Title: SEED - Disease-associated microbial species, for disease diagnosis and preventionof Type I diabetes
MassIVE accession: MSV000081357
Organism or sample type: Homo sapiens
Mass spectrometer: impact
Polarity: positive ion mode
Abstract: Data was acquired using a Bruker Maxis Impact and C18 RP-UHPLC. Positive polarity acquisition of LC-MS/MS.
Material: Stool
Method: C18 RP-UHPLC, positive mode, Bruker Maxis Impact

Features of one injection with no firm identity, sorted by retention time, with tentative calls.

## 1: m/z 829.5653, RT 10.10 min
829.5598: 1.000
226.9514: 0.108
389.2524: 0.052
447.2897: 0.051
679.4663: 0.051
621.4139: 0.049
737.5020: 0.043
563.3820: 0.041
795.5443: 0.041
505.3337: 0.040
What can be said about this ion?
No formula scored well. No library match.

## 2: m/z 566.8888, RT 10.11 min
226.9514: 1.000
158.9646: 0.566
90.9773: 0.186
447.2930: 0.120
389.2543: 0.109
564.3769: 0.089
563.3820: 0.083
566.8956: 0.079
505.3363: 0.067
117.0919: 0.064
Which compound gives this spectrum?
Likely inorganic or metal-containing ion. Confidence 0.80.

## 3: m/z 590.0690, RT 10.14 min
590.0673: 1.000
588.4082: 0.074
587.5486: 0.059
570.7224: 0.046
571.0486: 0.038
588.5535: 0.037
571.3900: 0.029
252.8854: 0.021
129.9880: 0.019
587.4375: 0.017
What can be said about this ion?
Likely inorganic or metal-containing ion. This scan alone may not settle the call. Confidence 0.76.
